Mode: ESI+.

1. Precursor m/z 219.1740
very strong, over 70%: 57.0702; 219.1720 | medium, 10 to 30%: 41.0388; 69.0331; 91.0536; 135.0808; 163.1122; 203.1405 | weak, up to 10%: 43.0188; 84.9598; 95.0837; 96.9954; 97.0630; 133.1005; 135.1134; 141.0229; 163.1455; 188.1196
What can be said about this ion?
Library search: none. Ranked ion formulas (unconfirmed): C15H23O+ (score 0.82, explains 51%). If C15H23O+: peaks explained: 163.1122 C11H15O+, 135.0808 C9H11O+, 133.1005 C10H13+, 91.0536 C7H7+, 69.0331 C4H5O+, 57.0702 C4H9+, 41.0388 C3H5+. Neutral losses: C4H8 to 163.1122.

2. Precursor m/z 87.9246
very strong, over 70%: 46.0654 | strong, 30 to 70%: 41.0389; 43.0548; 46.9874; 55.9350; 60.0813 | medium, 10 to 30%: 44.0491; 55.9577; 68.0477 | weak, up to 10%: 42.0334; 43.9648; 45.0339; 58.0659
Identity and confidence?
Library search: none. No confident formula.

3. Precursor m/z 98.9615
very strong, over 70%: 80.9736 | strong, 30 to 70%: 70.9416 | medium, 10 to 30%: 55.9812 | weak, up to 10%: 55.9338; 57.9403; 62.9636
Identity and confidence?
Reads as inorganic or metal-containing ion.

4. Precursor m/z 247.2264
very strong, over 70%: 45.0338 [C2H5O+] | strong, 30 to 70%: 43.0548 [C3H7+]; 57.0701 [C4H9+] | medium, 10 to 30%: 71.0852 [C5H11+]; 85.1009 [C6H13+]; 89.0597 | weak, up to 10%: 79.0532; 84.0790; 107.0720; 128.8708; 172.8619; 174.9493; 215.9938; 219.1692; 229.0751
What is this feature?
[M+H]+ of C14H30O3; probably 2-(2-decoxyethoxy)ethanol, CCCCCCCCCCOCCOCCO or a near isomer. Class: Organooxygen compounds.
Ranked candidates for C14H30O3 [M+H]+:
- 2-(2-decoxyethoxy)ethanol, CCCCCCCCCCOCCOCCO 0.73
- not listed 0.27

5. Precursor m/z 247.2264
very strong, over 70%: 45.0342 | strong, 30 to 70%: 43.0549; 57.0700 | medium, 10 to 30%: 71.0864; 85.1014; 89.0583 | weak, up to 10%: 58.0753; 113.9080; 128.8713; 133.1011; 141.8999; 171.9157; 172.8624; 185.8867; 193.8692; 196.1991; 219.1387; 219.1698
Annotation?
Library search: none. Ranked ion formulas (unconfirmed): C14H31O3+ (score 0.55, explains 45%). Top candidate: [M+H]+ of C14H30O3. If C14H31O3+: fragments: 85.1014 C6H13+, 57.0700 C4H9+, 45.0342 C2H5O+, 43.0549 C3H7+.

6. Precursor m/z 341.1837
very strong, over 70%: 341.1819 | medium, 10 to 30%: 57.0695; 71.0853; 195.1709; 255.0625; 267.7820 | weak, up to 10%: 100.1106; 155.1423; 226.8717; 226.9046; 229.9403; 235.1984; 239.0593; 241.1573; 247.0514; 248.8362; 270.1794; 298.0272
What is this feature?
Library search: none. No confident formula. By mass alone: 71.0853 C5H11+, 57.0695 C4H9+.

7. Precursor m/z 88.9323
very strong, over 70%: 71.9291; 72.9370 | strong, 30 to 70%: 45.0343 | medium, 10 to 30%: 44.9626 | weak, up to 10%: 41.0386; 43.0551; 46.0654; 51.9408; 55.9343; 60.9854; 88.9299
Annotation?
Reads as inorganic or metal-containing ion.

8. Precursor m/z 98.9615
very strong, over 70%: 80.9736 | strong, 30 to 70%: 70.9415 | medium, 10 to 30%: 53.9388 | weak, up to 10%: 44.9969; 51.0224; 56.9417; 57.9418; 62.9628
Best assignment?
Reads as inorganic or metal-containing ion.

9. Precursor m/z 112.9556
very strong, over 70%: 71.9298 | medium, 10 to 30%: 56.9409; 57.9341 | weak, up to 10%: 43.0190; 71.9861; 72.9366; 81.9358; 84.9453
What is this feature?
Reads as inorganic or metal-containing ion.

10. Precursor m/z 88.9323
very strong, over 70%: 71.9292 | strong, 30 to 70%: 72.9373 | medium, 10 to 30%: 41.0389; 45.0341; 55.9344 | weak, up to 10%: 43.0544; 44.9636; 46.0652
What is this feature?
Reads as inorganic or metal-containing ion.

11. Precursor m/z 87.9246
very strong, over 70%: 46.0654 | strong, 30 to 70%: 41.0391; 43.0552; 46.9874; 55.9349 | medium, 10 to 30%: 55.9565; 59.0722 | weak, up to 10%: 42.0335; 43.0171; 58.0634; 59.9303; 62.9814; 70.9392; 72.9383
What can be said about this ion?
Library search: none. No confident formula.

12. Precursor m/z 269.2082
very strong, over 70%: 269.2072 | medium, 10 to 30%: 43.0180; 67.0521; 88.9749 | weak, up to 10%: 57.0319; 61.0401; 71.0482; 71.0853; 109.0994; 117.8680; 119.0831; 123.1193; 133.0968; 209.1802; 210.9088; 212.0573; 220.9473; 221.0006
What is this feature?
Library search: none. No confident formula. By mass alone: 71.0853 C5H11+, 43.0180 C2H3O+.

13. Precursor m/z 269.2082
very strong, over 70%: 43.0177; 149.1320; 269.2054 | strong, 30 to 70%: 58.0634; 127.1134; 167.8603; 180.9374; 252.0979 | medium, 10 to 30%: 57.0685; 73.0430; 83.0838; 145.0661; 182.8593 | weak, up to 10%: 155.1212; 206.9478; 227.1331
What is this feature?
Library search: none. No confident formula. By mass alone: 43.0177 C2H3O+.

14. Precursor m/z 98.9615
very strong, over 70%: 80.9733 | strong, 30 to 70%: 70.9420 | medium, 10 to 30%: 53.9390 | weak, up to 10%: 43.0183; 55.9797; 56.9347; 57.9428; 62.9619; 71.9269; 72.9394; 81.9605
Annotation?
Reads as inorganic or metal-containing ion.

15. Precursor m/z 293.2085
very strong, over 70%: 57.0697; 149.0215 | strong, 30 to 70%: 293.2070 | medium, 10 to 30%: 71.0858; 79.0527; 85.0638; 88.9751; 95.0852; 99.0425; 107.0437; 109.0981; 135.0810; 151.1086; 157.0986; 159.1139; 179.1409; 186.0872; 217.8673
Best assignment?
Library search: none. No confident formula. By mass alone: 95.0852 C7H11+, 71.0858 C5H11+, 57.0697 C4H9+.

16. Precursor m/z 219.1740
very strong, over 70%: 57.0703 [C4H9+] | strong, 30 to 70%: 219.1737 [precursor] | medium, 10 to 30%: 135.0789 | weak, up to 10%: 84.9606; 84.9910; 97.0994; 106.0751; 113.8677; 119.0866; 130.8590; 141.9098; 144.9071; 145.0971; 146.1054; 161.1308; 163.1065; 176.1560; 203.1391
What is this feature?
Ion formula probably C15H23O+. The call may need more than this one scan.
Ranked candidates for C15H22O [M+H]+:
- 3,5-Di-tert-butylbenzaldehyde, CC(C)(C)c1cc(C=O)cc(C(C)(C)C)c1 0.30
- not listed 0.70

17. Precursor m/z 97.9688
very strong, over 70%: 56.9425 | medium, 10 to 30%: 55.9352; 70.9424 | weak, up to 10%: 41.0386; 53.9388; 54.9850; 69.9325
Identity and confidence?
Reads as inorganic or metal-containing ion.

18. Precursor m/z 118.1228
very strong, over 70%: 58.0653 [C3H8N+ (loss of C3H8O)]; 59.0731 | strong, 30 to 70%: 44.0500 [C2H6N+ (loss of C4H10O)]; 72.0811 [C4H10N+ (loss of C2H6O)] | medium, 10 to 30%: 45.0341 [C2H5O+ (loss of C4H11N)]; 46.0655 [C2H8N+ (loss of C4H8O)]; 74.0966 [C4H12N+ (loss of C2H4O)]; 100.1124 [C6H14N+ (loss of H2O)]; 118.1221 [precursor] | weak, up to 10%: 55.9347; 67.9354; 71.9290; 72.9350; 76.9337
Which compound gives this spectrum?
Likely N,N-Diethylethanolamine, CCN(CC)CCO (C6H15NO, [M+H]+). Class: Organonitrogen compounds.
Ranked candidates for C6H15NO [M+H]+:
- N,N-Diethylethanolamine, CCN(CC)CCO 0.80
- not listed 0.20

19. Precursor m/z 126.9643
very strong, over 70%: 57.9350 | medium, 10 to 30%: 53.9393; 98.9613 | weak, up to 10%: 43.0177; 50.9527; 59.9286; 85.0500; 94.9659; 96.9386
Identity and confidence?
Reads as inorganic or metal-containing ion.

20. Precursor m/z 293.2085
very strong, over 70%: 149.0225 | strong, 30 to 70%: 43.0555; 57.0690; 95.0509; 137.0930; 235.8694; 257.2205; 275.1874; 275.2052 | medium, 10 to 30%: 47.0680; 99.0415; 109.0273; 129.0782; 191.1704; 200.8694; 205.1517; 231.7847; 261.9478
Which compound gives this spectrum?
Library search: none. No confident formula. By mass alone: 57.0690 C4H9+.

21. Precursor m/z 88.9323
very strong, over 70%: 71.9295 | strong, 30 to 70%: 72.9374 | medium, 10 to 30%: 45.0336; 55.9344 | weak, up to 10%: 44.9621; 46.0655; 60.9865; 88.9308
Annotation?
Reads as inorganic or metal-containing ion.

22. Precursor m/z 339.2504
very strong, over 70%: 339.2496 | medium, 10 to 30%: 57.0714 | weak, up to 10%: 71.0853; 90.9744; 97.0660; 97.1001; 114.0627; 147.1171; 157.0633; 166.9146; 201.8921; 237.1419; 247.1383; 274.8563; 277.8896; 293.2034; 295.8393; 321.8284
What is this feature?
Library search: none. No confident formula. By mass alone: 97.1001 C7H13+, 71.0853 C5H11+.

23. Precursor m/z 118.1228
very strong, over 70%: 58.0659 [C3H8N+ (loss of C3H8O)]; 59.0735 | strong, 30 to 70%: 44.0503 [C2H6N+ (loss of C4H10O)]; 72.0813 [C4H10N+ (loss of C2H6O)] | medium, 10 to 30%: 45.0342 [C2H5O+ (loss of C4H11N)]; 74.0970 [C4H12N+ (loss of C2H4O)]; 100.1122 [C6H14N+ (loss of H2O)]; 118.1228 [precursor] | weak, up to 10%: 46.0657; 71.9283; 72.9373
What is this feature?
Likely N,N-Diethylethanolamine, CCN(CC)CCO (C6H15NO, [M+H]+). Class: Organonitrogen compounds.
Ranked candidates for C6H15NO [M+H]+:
- N,N-Diethylethanolamine, CCN(CC)CCO 0.80
- not listed 0.20

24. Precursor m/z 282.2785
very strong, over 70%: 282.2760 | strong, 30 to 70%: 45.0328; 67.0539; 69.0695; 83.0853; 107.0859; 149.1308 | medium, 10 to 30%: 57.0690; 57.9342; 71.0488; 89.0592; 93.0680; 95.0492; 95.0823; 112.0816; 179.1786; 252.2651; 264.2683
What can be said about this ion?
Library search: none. No confident formula. Neutral losses: H2O to 264.2683. By mass alone: 83.0853 C6H11+, 69.0695 C5H9+, 67.0539 C5H7+, 57.0690 C4H9+, 45.0328 C2H5O+.

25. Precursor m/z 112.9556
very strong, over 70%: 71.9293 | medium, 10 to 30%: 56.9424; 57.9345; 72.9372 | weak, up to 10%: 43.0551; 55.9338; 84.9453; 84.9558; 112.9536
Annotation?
Reads as inorganic or metal-containing ion.

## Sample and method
Species: Homo sapiens
Acquired on: 6545 Q-TOF LC/MS
Study: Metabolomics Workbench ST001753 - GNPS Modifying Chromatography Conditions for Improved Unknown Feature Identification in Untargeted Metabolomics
